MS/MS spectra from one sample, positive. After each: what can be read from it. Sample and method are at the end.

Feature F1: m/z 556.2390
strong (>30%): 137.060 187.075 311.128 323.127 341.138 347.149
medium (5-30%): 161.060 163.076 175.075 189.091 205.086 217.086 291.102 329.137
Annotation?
Composition C26H38NO12+; not identified further. Class: Lignan glycosides. tR 206 s.
Peak assignments: 347.149: C19H23O6+ | 329.137: C19H21O5+ | 291.102: C19H15O3+ | 217.086: C13H13O3+ | 205.086: C12H13O3+ | 189.091: C12H13O2+ | 187.075: C12H11O2+ | 175.075: C11H11O2+ | 163.076: C10H11O2+ | 161.060: C10H9O2+ | 137.060: C8H9O2+

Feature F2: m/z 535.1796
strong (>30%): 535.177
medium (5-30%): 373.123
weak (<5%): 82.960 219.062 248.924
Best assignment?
Composition C24H32NaO12+; not identified further. This ion alone may not settle the call. tR 121 s.

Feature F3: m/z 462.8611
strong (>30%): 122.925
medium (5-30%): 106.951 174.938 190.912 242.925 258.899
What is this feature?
Likely inorganic or metal-containing ion. tR 107 s.

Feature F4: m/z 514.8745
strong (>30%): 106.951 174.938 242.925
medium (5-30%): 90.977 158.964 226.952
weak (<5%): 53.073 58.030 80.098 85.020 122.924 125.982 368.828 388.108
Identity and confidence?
Likely inorganic or metal-containing ion. tR 108 s.

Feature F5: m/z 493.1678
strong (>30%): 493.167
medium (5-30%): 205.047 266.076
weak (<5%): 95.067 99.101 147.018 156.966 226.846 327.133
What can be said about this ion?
C22H30NaO11+; most likely C22H30O11 as [M+Na]+. No structure assigned. This scan alone may not settle the call. tR 203 s.
Peak assignments: 493.167: C22H30NaO11+ (precursor) | 266.076: C11H15NaO6+• | 205.047: C9H10NaO4+
Ranked candidates for C22H30O11 [M+Na]+: 0.16 COc1cc(C(O)C(CO)Oc2c(OC)cc(C(O)C(O)CO)cc2OC)cc(OC)c1O (in silico) | 0.84 none of these

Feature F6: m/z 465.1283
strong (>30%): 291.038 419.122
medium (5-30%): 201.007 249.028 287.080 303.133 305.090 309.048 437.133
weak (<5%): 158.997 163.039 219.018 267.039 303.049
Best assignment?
Likely metal adduct ion. tR 209 s.

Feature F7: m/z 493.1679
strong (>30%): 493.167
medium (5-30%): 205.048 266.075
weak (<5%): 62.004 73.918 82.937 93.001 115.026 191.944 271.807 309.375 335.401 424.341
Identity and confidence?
Tentative composition C22H30NaO11+. This scan alone may not settle the call. tR 190 s.
Peak assignments: 493.167: C22H30NaO11+ (precursor) | 266.075: C11H15NaO6+• | 205.048: C9H10NaO4+

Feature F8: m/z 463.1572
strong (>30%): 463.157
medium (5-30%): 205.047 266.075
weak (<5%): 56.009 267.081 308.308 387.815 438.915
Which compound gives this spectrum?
[M+Na]+ of C21H28O10; best candidate, uncertain: COc1cc(C(O)C(CO)Oc2c(OC)cc(C(O)C(O)CO)cc2OC)ccc1O. tR 188 s.
Peak assignments: 463.157: C21H28NaO10+ (precursor) | 266.075: C11H15NaO6+• | 205.047: C9H10NaO4+
Ranked candidates for C21H28O10 [M+Na]+: 0.59 COc1cc(C(O)C(CO)Oc2c(OC)cc(C(O)C(O)CO)cc2OC)ccc1O | 0.41 none of these

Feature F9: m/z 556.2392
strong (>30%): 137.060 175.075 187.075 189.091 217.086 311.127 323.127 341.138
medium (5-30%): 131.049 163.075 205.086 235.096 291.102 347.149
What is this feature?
Composition C26H38NO12+; not identified further. tR 202 s.
Peak assignments: 347.149: C19H23O6+ | 291.102: C19H15O3+ | 235.096: C13H15O4+ | 217.086: C13H13O3+ | 205.086: C12H13O3+ | 189.091: C12H13O2+ | 187.075: C12H11O2+ | 175.075: C11H11O2+ | 163.075: C10H11O2+ | 137.060: C8H9O2+ | 131.049: C9H7O+

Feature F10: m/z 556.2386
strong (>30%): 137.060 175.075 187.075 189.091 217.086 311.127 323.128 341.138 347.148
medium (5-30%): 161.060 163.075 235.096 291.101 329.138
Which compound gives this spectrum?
Composition C26H38NO12+; not identified further. Class: Lignan glycosides. tR 212 s.
Peak assignments: 347.148: C19H23O6+ | 329.138: C19H21O5+ | 291.101: C19H15O3+ | 235.096: C13H15O4+ | 217.086: C13H13O3+ | 189.091: C12H13O2+ | 187.075: C12H11O2+ | 175.075: C11H11O2+ | 163.075: C10H11O2+ | 161.060: C10H9O2+ | 137.060: C8H9O2+

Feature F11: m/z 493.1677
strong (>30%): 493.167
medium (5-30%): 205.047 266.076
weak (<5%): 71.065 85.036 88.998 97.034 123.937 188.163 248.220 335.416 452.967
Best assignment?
C22H30NaO11+; most likely C22H30O11 as [M+Na]+. No structure assigned. This scan alone may not settle the call. tR 204 s.
Peak assignments: 493.167: C22H30NaO11+ (precursor) | 266.076: C11H15NaO6+• | 205.047: C9H10NaO4+
Ranked candidates for C22H30O11 [M+Na]+: 0.15 COc1cc(C(O)C(CO)Oc2c(OC)cc(C(O)C(O)CO)cc2OC)cc(OC)c1O (in silico) | 0.85 none of these

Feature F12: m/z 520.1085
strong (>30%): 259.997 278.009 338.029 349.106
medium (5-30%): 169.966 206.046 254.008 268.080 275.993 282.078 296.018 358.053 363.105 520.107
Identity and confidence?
No confident formula. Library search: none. tR 112 s.

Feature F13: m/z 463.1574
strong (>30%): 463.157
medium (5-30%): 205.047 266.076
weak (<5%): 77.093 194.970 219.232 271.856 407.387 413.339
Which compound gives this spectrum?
Tentative composition C21H28NaO10+. tR 187 s.
Peak assignments: 463.157: C21H28NaO10+ (precursor) | 266.076: C11H15NaO6+• | 205.047: C9H10NaO4+

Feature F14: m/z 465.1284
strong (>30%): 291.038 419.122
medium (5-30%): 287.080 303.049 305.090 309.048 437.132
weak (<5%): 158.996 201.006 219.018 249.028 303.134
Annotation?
Likely metal adduct ion. tR 211 s.

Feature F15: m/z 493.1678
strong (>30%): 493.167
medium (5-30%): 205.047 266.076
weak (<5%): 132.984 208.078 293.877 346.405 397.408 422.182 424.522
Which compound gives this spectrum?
Tentative composition C22H30NaO11+. tR 188 s.
Peak assignments: 493.167: C22H30NaO11+ (precursor) | 266.076: C11H15NaO6+• | 205.047: C9H10NaO4+

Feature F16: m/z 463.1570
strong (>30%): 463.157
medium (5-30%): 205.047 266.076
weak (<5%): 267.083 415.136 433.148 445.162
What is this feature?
[M+Na]+ of C21H28O10; best candidate, uncertain: COc1cc(C(O)C(CO)Oc2c(OC)cc(C(O)C(O)CO)cc2OC)ccc1O. tR 213 s.
Peak assignments: 463.157: C21H28NaO10+ (precursor) | 415.136: C20H24NaO8+ (loss of CH4O2) | 266.076: C11H15NaO6+• | 205.047: C9H10NaO4+
Ranked candidates for C21H28O10 [M+Na]+: 0.61 COc1cc(C(O)C(CO)Oc2c(OC)cc(C(O)C(O)CO)cc2OC)ccc1O | 0.39 none of these

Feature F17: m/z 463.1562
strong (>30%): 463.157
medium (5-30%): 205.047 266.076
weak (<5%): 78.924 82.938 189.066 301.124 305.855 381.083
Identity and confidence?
[M+Na]+ of C21H28O10; best candidate, uncertain: COc1cc(C(O)C(CO)Oc2c(OC)cc(C(O)C(O)CO)cc2OC)ccc1O. This scan alone may not settle the call. tR 203 s.
Peak assignments: 463.157: C21H28NaO10+ (precursor) | 266.076: C11H15NaO6+• | 205.047: C9H10NaO4+
Ranked candidates for C21H28O10 [M+Na]+: 0.55 COc1cc(C(O)C(CO)Oc2c(OC)cc(C(O)C(O)CO)cc2OC)ccc1O | 0.45 none of these

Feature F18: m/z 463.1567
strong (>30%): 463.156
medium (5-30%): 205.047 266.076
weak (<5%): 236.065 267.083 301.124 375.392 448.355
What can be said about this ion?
[M+Na]+ of C21H28O10; best candidate, uncertain: COc1cc(C(O)C(CO)Oc2c(OC)cc(C(O)C(O)CO)cc2OC)ccc1O. tR 205 s.
Peak assignments: 463.156: C21H28NaO10+ (precursor) | 266.076: C11H15NaO6+• | 205.047: C9H10NaO4+
Ranked candidates for C21H28O10 [M+Na]+: 0.59 COc1cc(C(O)C(CO)Oc2c(OC)cc(C(O)C(O)CO)cc2OC)ccc1O | 0.41 none of these

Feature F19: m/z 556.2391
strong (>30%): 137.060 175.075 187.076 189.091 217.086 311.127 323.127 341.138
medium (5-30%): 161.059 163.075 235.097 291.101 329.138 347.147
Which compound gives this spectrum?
Composition C26H38NO12+; not identified further. Class: Lignan glycosides. tR 202 s.
Peak assignments: 329.138: C19H21O5+ | 291.101: C19H15O3+ | 235.097: C13H15O4+ | 217.086: C13H13O3+ | 189.091: C12H13O2+ | 187.076: C12H11O2+ | 175.075: C11H11O2+ | 163.075: C10H11O2+ | 161.059: C10H9O2+ | 137.060: C8H9O2+

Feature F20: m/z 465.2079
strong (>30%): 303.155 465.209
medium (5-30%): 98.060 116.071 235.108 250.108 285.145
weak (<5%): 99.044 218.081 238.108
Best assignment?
Tentatively COC1=C(NC(CCC(N)=O)COC2OC(CO)C(O)C(O)C2O)CC(O)(CO)CC1=O or a related isomer (C19H32N2O11, [M+H]+). tR 112 s.
Peak assignments: 465.209: C19H33N2O11+ (precursor) | 303.155: C13H23N2O6+ | 285.145: C13H21N2O5+ | 250.108: C13H16NO4+ | 235.108: C12H15N2O3+ | 116.071: C5H10NO2+ | 98.060: C5H8NO+
Ranked candidates for C19H32N2O11 [M+H]+: 0.38 COC1=C(NC(CCC(N)=O)COC2OC(CO)C(O)C(O)C2O)CC(O)(CO)CC1=O | 0.18 COC1=C(NC(CCC(N)=O)COC2C(CO)OC(O)C(O)C2O)CC(O)(CO)CC1=O | 0.03 COC1=C(NC(CO)CCC(N)=O)CC(CO)(OC2C(CO)OC(O)C(O)C2O)CC1=O | 0.41 none of these

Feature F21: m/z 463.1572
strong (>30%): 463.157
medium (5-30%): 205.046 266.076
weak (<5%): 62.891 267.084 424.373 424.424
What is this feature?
[M+Na]+ of C21H28O10; best candidate, uncertain: COc1cc(C(O)C(CO)Oc2c(OC)cc(C(O)C(O)CO)cc2OC)ccc1O. tR 187 s.
Peak assignments: 463.157: C21H28NaO10+ (precursor) | 267.084: C11H16NaO6+ | 266.076: C11H15NaO6+• | 205.046: C9H10NaO4+
Ranked candidates for C21H28O10 [M+Na]+: 0.60 COc1cc(C(O)C(CO)Oc2c(OC)cc(C(O)C(O)CO)cc2OC)ccc1O | 0.40 none of these

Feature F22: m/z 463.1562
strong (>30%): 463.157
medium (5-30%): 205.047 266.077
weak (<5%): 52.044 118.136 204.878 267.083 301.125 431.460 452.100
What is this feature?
[M+Na]+ of C21H28O10; best candidate, uncertain: COc1cc(C(O)C(CO)Oc2c(OC)cc(C(O)C(O)CO)cc2OC)ccc1O. tR 204 s.
Peak assignments: 463.157: C21H28NaO10+ (precursor) | 301.125: C12H22NaO7+ | 266.077: C11H15NaO6+• | 205.047: C9H10NaO4+
Ranked candidates for C21H28O10 [M+Na]+: 0.59 COc1cc(C(O)C(CO)Oc2c(OC)cc(C(O)C(O)CO)cc2OC)ccc1O | 0.41 none of these

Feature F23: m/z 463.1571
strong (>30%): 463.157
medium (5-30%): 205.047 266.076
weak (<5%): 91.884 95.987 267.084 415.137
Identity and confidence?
[M+Na]+ of C21H28O10; best candidate, uncertain: COc1cc(C(O)C(CO)Oc2c(OC)cc(C(O)C(O)CO)cc2OC)ccc1O. tR 212 s.
Peak assignments: 463.157: C21H28NaO10+ (precursor) | 415.137: C20H24NaO8+ (loss of CH4O2) | 267.084: C11H16NaO6+ | 266.076: C11H15NaO6+• | 205.047: C9H10NaO4+
Ranked candidates for C21H28O10 [M+Na]+: 0.61 COc1cc(C(O)C(CO)Oc2c(OC)cc(C(O)C(O)CO)cc2OC)ccc1O | 0.39 none of these

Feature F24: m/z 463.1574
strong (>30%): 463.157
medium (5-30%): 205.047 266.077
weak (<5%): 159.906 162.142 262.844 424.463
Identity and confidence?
Tentative composition C21H28NaO10+. tR 190 s.
Peak assignments: 463.157: C21H28NaO10+ (precursor) | 266.077: C11H15NaO6+• | 205.047: C9H10NaO4+

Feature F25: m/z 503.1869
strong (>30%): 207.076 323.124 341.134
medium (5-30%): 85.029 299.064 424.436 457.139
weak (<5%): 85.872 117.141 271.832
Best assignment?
C21H31N2O12+; most likely C21H30N2O12 as [M+H]+. No structure assigned. tR 199 s.
Peak assignments: 341.134: C15H21N2O7+ | 323.124: C15H19N2O6+ | 207.076: C10H11N2O3+ | 85.029: C4H5O2+

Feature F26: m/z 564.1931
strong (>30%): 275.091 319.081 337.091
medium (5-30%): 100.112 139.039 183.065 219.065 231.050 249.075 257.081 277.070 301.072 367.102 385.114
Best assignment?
C23H34NO15+; most likely C23H30O15 as [M+NH4]+. No structure assigned. tR 116 s.
Peak assignments: 385.114: C17H21O10+ | 367.102: C17H19O9+ | 337.091: C16H17O8+ | 277.070: C14H13O6+ | 275.091: C15H15O5+ | 257.081: C15H13O4+ | 231.050: C9H11O7+ | 219.065: C12H11O4+ | 183.065: C9H11O4+ | 139.039: C7H7O3+

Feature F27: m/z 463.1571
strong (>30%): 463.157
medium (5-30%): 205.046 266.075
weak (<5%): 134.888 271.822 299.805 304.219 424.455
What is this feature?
Composition C21H28NaO10+; not identified further. This scan alone may not settle the call. tR 192 s.

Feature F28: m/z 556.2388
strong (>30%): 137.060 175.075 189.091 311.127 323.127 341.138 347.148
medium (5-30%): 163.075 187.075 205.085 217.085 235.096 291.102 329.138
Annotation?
Composition C26H38NO12+; not identified further. Class: Lignan glycosides. tR 211 s.
Peak assignments: 347.148: C19H23O6+ | 329.138: C19H21O5+ | 291.102: C19H15O3+ | 235.096: C13H15O4+ | 217.085: C13H13O3+ | 205.085: C12H13O3+ | 189.091: C12H13O2+ | 187.075: C12H11O2+ | 175.075: C11H11O2+ | 163.075: C10H11O2+ | 137.060: C8H9O2+

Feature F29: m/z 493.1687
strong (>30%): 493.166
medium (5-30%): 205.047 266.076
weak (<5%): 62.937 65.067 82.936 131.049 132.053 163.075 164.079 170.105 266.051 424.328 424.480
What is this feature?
C22H30NaO11+; most likely C22H30O11 as [M+Na]+. No structure assigned. This scan alone may not settle the call. tR 208 s.
Peak assignments: 493.166: C22H30NaO11+ (precursor) | 266.076: C11H15NaO6+• | 205.047: C9H10NaO4+ | 163.075: C10H11O2+ | 131.049: C9H7O+
Ranked candidates for C22H30O11 [M+Na]+: 0.16 COc1cc(C(O)C(CO)Oc2c(OC)cc(C(O)C(O)CO)cc2OC)cc(OC)c1O (in silico) | 0.84 none of these

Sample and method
Species: Amelanchier arborea
Mass spectrometer: Orbitrap Fusion
Study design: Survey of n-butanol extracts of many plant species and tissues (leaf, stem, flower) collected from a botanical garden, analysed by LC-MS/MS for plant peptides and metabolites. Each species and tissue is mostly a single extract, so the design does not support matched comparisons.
Material: leaf
Setting: botanical garden, adult live plants
Title: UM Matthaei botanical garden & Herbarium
Tags: Plant peptides
Repository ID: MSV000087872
